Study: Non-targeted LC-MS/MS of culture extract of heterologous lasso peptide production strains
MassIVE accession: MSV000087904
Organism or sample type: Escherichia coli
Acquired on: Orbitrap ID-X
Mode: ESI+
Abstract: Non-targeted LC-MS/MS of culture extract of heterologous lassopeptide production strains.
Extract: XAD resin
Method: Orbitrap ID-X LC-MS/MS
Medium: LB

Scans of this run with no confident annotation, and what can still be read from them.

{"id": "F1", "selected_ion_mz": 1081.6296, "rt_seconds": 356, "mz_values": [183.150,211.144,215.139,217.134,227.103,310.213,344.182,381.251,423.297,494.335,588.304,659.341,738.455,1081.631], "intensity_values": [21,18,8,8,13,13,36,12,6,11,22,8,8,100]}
No formula scored well. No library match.

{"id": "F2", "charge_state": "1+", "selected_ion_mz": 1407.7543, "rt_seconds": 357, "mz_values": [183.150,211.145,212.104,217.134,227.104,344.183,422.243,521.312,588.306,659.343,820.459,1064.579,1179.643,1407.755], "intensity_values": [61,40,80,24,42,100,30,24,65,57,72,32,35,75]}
No formula scored well. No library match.

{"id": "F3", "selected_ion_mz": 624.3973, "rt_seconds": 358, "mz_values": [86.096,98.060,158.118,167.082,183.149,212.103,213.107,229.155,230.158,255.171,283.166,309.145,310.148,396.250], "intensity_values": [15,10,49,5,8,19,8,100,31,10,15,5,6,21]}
Tentative composition C31H54N5O8+. Estimated probability 0.76.

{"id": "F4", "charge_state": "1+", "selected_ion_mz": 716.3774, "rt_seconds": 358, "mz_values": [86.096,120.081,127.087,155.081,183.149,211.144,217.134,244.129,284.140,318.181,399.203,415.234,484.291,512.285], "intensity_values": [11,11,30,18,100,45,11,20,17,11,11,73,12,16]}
Small ions: 155.081 C7H11N2O2+, 127.087 C6H11N2O+, 120.081 C8H10N+, 86.096 C5H12N+. Ranked ion formulas (unconfirmed): C37H54N3O11+ (100% of fragment height). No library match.

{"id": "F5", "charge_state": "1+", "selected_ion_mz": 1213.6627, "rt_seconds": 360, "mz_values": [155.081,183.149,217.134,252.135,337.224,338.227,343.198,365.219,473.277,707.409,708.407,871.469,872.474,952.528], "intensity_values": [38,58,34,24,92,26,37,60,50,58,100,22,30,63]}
Tentatively CCC(C)C(NC(=O)C1CCCN1C(=O)CNC(=O)C1CCCN1C(=O)C(Cc1ccccc1)NC(=O)C1CCCN1C(=O)C(Cc1ccc(O)cc1)NC(=O)C(NC(=O)C(N)CC(C)C)C(C)C)C(=O)N1CCCC1C(=O)NC(CC(N)=O)C(=O)O or a related isomer (C61H88N12O14, [M+H]+). Estimated probability 0.51.

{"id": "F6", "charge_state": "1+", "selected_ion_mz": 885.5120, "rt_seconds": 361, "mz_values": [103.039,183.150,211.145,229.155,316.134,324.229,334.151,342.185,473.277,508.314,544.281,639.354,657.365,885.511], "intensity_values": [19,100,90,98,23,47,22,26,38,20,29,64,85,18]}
Small ions: 103.039 C4H7O3+. No formula scored well. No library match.

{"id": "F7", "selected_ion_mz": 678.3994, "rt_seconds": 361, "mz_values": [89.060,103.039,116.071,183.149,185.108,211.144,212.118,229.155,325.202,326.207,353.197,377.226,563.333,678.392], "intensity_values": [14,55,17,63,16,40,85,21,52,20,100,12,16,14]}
Small ions: 116.071 C5H10NO2+, 103.039 C4H7O3+, 89.060 C4H9O2+. No formula scored well. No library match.

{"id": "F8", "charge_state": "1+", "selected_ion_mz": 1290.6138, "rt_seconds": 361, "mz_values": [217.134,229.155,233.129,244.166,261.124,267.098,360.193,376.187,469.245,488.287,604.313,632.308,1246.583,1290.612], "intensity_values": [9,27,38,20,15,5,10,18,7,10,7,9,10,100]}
No formula scored well. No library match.

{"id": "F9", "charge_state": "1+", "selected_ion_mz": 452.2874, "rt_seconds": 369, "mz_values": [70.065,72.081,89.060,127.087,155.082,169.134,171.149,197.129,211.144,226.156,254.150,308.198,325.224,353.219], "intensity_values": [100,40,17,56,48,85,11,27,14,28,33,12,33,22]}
Ion C22H38N5O5+, likely [M+H]+ of C22H37N5O5; structure open. Likely class: Carboxylic acids and derivatives. Estimated probability 0.77.
Ranked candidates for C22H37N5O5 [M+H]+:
  CC(C)C1NC(=O)C(C(C)C)NC(=O)C(C(C)C)NC(=O)C2CCCN2C(=O)CNC1=O (in silico), p=0.05
  CCC1NC(=O)C(C(C)CC)NC(=O)C(C(C)C)NC(=O)C2CCCN2C(=O)CNC1=O (in silico), p=0.03
  CCC1NC(=O)C(CC(C)C)NC(=O)C(C(C)C)NC(=O)C2CCCN2C(=O)CNC1=O (in silico), p=0.03
  not listed, p=0.89

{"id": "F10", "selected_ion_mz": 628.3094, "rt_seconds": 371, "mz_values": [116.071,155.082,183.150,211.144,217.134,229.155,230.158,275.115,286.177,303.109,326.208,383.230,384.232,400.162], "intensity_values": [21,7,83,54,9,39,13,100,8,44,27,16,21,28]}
Small ions: 155.082 C7H11N2O2+, 116.071 C5H10NO2+. No formula scored well. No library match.

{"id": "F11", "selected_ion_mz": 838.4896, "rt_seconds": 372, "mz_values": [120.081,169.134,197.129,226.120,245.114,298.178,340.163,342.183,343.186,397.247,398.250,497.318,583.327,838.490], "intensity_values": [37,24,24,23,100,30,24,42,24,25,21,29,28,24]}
Small ions: 169.134 C9H17N2O+, 120.081 C8H10N+. Commonly read as 120.081 (phenylalanine immonium), though other structures fit. No formula scored well. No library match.

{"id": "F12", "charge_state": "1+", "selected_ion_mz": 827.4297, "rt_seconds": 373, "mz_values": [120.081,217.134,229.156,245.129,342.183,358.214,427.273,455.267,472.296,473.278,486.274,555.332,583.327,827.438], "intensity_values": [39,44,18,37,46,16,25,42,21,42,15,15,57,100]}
Small ions: 120.081 C8H10N+. Commonly read as 120.081 (phenylalanine immonium), though other structures fit. No formula scored well. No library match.

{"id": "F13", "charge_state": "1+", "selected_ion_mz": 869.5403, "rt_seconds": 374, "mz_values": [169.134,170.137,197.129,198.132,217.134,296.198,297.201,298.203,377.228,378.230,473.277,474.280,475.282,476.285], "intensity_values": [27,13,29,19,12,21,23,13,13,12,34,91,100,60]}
Small ions: 169.134 C9H17N2O+. No formula scored well. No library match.

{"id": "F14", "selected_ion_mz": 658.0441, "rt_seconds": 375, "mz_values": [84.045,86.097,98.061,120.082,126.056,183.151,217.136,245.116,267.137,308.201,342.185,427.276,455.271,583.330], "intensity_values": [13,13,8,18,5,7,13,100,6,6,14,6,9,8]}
Small ions: 126.056 C6H8NO2+, 98.061 C5H8NO+, 86.097 C5H12N+, 84.045 C4H6NO+. No formula scored well. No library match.

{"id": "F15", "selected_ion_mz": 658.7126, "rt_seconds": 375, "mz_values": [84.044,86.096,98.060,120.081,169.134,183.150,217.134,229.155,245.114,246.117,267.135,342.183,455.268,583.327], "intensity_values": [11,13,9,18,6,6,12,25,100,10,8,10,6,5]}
Small ions: 169.134 C9H17N2O+, 120.081 C8H10N+, 98.060 C5H8NO+, 86.096 C5H12N+, 84.044 C4H6NO+. Commonly read as 120.081 (phenylalanine immonium), though other structures fit. No formula scored well. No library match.

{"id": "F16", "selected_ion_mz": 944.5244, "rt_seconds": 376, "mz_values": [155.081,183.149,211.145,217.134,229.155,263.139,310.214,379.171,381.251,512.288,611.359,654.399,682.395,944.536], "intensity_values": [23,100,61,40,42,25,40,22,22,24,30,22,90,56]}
No formula scored well. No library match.

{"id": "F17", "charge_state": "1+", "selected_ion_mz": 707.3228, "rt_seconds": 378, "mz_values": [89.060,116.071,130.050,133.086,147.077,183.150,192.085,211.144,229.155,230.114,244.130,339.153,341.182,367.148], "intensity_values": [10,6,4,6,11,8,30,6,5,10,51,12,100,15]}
Small ions: 147.077 C5H11N2O3+, 133.086 C6H13O3+, 116.071 C5H10NO2+, 89.060 C4H9O2+. No formula scored well. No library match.

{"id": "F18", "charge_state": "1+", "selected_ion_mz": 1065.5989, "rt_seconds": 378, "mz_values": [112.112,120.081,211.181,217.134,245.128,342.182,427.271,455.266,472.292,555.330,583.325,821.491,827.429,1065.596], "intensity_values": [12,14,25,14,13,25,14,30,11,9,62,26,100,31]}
Small ions: 120.081 C8H10N+, 112.112 C7H14N+. No formula scored well. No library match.

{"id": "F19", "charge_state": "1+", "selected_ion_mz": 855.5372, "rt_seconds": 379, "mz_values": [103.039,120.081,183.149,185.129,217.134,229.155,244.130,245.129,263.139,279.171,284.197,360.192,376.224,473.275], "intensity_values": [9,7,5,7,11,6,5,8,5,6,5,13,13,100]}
Small ions: 120.081 C8H10N+, 103.039 C4H7O3+. No formula scored well. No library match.

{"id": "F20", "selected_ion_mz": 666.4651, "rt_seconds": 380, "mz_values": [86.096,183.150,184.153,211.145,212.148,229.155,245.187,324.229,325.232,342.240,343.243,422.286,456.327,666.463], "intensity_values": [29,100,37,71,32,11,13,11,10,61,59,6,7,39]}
Ion C34H61N6O7+, likely [M+H]+ of C34H60N6O7; structure open. The selected precursor is its M+1 isotope peak. Estimated probability 0.76.

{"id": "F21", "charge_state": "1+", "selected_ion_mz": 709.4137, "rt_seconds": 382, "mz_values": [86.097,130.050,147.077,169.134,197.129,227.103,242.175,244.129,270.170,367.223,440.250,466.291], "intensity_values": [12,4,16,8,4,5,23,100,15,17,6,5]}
Small ions: 169.134 C9H17N2O+, 147.077 C5H11N2O3+, 86.097 C5H12N+. Ranked ion formulas (unconfirmed): C34H57N6O10+ (100% of fragment height). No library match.

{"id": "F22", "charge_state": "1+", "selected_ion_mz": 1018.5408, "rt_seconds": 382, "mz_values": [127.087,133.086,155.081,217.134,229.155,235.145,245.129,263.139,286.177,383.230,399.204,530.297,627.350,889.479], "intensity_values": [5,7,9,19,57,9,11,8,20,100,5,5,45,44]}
Small ions: 155.081 C7H11N2O2+, 133.086 C6H13O3+. No formula scored well. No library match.

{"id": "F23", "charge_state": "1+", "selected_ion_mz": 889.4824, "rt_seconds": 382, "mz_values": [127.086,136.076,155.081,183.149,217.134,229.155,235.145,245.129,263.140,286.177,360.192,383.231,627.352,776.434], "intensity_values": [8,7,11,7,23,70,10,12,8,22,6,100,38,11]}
Fragments: 229.155 C11H21N2O3+, 217.134 C13H17N2O+. Tentatively CCC(C)C(NC(=O)C1CCCN1C(=O)CNC(=O)C1CCCN1C(=O)C(Cc1ccccc1)NC(=O)C1CCCN1C(=O)C(Cc1ccc(O)cc1)NC(=O)C(N)C(C)C)C(=O)O or a related isomer (C46H64N8O10, [M+H]+). Estimated probability 0.51.
Ranked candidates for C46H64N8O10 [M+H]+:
  CCC(C)C(NC(=O)C1CCCN1C(=O)CNC(=O)C1CCCN1C(=O)C(Cc1ccccc1)NC(=O)C1CCCN1C(=O)C(Cc1ccc(O)cc1)NC(=O)C(N)C(C)C)C(=O)O, p=0.37
  CCC(C)C(NC(=O)C1CCCN1C(=O)CNC(=O)C1CCCN1C(=O)C(Cc1ccccc1)NC(=O)C1CCCN1C(=O)C(NC(=O)C(N)Cc1ccc(O)cc1)C(C)C)C(=O)O (in silico), p=0.03
  not listed, p=0.60

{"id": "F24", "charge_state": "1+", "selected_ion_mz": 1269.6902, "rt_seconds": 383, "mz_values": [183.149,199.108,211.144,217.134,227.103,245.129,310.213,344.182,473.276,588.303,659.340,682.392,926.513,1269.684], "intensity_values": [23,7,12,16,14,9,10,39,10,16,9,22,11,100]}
No formula scored well. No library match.

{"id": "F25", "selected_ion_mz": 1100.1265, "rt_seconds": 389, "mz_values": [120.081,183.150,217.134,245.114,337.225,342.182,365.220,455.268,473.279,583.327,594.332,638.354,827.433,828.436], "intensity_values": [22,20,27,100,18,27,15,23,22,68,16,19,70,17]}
Small ions: 120.081 C8H10N+. Commonly read as 120.081 (phenylalanine immonium), though other structures fit. No formula scored well. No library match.

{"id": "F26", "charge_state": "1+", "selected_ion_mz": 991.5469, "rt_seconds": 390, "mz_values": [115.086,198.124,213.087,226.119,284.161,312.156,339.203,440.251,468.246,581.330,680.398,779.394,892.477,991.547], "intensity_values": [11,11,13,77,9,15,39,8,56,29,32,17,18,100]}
Small ions: 115.086 C5H11N2O+. No formula scored well. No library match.

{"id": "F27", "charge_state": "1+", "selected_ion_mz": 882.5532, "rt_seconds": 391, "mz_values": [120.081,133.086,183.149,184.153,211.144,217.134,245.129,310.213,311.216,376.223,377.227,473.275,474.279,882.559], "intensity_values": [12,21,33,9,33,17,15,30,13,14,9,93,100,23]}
Small ions: 133.086 C6H13O3+, 120.081 C8H10N+. Commonly read as 133.086 (polyethylene glycol unit), though other structures fit. No formula scored well. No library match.

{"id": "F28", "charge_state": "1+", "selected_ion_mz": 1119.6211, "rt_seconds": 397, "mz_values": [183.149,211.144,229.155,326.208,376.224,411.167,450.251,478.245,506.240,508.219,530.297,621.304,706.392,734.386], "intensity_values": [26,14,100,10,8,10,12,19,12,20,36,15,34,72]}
No formula scored well. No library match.

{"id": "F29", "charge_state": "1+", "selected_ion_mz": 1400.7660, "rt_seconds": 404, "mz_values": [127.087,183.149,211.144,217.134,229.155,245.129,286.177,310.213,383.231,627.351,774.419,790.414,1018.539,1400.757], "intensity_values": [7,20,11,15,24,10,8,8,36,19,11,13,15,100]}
Small ions: 127.087 C6H11N2O+. No formula scored well. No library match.
